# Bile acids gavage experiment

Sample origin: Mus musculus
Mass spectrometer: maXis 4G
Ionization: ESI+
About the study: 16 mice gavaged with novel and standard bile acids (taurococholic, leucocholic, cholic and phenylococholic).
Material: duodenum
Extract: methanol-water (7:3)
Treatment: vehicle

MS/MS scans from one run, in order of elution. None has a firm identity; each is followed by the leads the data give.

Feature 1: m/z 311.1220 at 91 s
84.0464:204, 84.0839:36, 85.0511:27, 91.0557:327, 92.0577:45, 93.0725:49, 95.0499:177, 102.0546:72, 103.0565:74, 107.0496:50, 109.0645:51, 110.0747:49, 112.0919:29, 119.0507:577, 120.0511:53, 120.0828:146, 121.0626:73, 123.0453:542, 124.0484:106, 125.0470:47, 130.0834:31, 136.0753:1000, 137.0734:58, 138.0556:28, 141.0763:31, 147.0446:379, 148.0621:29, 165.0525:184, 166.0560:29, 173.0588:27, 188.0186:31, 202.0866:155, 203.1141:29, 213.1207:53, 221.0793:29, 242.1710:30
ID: The ion is C14H19N2O6+. A better scan would help confirm this.

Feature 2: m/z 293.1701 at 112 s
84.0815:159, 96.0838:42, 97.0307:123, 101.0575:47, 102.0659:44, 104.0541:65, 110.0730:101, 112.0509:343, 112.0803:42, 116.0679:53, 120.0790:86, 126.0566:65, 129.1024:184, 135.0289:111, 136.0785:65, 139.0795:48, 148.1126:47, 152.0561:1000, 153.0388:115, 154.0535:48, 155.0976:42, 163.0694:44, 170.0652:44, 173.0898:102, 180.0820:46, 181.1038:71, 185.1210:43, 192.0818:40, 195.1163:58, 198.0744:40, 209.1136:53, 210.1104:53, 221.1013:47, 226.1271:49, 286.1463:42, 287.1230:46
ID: By mass alone: 129.1024 C6H13N2O+, 84.0815 C5H10N+. Often a marker: 84.0815 (lysine or pipecolate immonium); isomers are possible.

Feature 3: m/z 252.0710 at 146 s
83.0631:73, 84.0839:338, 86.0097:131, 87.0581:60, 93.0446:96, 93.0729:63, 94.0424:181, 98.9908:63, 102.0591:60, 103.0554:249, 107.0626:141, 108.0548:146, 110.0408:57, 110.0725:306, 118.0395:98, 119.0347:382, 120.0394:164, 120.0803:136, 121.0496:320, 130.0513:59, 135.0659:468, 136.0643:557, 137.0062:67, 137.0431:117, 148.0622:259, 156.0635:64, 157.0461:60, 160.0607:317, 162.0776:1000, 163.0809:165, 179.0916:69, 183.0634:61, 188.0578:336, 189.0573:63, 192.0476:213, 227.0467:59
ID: C9H10N5O4+; most likely C9H9N5O4 as [M+H]+. No structure assigned. A better scan would help confirm this. Confidence 0.81.
Fragment ions: 93.0446 C5H5N2+; 108.0548 C5H6N3+; 118.0395 C6H4N3+; 135.0659 C6H7N4+; 148.0622 C6H6N5+; 162.0776 C7H8N5+ (C2H2O4 lost); 188.0578 C8H6N5O+ (CH2O2 + H2O lost)
Chance of each structure for C9H9N5O4 [M+H]+: 2-(9H-purin-6-ylamino)butanedioic acid, O=C(O)CC(Nc1ncnc2[nH]cnc12)C(=O)O 33%; 2-([1,2,4]triazolo[4,3-a]pyrazin-8-ylamino)butanedioic acid, O=C(O)CC(Nc1nccn2cnnc12)C(=O)O 5%; other 62%

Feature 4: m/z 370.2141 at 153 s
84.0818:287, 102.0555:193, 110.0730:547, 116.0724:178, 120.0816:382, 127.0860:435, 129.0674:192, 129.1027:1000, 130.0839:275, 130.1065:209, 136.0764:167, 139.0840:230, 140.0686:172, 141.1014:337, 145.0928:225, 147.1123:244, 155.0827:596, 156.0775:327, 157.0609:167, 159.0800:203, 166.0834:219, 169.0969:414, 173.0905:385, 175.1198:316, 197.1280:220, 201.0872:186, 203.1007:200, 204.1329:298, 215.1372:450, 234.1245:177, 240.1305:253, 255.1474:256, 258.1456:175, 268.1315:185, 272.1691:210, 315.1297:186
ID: By mass alone: 157.0609 C6H9N2O3+, 147.1123 C6H15N2O2+, 136.0764 C8H10NO+, 129.1027 C6H13N2O+, 120.0816 C8H10N+, 102.0555 C4H8NO2+. Often a marker: 136.0764 (tyrosine immonium), 120.0816 (phenylalanine immonium); isomers are possible.

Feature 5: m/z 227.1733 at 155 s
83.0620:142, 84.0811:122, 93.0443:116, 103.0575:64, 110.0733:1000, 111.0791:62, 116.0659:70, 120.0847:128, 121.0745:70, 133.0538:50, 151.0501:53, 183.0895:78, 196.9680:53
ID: Tentative formulas, best first: C12H23N2O2+ (score 0.14, explains 38%).

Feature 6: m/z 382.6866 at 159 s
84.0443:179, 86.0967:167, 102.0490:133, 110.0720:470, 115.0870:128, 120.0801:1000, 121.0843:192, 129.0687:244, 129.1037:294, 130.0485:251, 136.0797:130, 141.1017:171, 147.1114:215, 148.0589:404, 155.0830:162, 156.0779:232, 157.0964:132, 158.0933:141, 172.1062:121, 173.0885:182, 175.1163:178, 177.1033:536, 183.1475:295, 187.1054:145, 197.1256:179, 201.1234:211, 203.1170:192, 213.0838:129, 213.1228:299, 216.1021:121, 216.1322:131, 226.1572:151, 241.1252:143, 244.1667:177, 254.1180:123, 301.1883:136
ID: By mass alone: 120.0801 C8H10N+, 115.0870 C5H11N2O+, 86.0967 C5H12N+, 84.0443 C4H6NO+. Often a marker: 120.0801 (phenylalanine immonium), 86.0967 (leucine or isoleucine immonium), 84.0443 (glutamate or glutamine fragment); isomers are possible.

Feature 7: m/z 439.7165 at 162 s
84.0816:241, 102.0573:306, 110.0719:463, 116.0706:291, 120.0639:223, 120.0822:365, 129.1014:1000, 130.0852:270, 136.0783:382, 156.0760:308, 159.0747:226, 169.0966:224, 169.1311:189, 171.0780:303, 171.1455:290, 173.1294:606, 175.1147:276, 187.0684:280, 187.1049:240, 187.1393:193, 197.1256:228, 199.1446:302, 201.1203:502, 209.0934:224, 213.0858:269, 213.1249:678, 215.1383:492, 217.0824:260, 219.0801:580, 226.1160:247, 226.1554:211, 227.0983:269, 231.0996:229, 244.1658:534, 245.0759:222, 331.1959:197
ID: By mass alone: 156.0760 C6H10N3O2+, 116.0706 C5H10NO2+, 84.0816 C5H10N+. Often a marker: 84.0816 (lysine or pipecolate immonium); isomers are possible.

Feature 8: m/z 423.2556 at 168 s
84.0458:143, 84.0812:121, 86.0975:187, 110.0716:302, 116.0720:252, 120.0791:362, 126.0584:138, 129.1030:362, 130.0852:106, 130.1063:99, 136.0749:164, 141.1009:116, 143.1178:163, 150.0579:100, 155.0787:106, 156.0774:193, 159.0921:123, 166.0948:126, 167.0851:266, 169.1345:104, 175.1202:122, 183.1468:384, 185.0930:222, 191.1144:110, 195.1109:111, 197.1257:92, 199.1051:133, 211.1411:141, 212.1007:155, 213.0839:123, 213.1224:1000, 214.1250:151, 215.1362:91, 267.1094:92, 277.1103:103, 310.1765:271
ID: C21H35N4O5+; most likely C21H34N4O5 as [M+H]+. No structure assigned. Class: Polypeptides. A better scan would help confirm this. Confidence 0.90.
Fragment ions: 84.0812 C5H10N+; 86.0975 C5H12N+; 110.0716 C5H8N3+; 129.1030 C6H13N2O+; 136.0749 C8H10NO+; 143.1178 C7H15N2O+; 156.0774 C6H10N3O2+; 159.0921 C10H11N2+; 167.0851 C13H11+; 169.1345 C9H17N2O+; 185.0930 C8H13N2O3+; 191.1144 C6H15N4O3+; 211.1411 C6H19N4O4+; 267.1094 C11H15N4O4+; 310.1765 C15H24N3O4+
Chance of each structure for C21H34N4O5 [M+H]+: CC(C)CC(N)C(=O)N1CCCC1C(=O)N1CCCC1C(=O)N1CCCC1C(=O)O (in silico) 8%; CCC(C)C(N)C(=O)N1CCCC1C(=O)N1CCCC1C(=O)N1CCCC1C(=O)O (in silico) 7%; other 85%
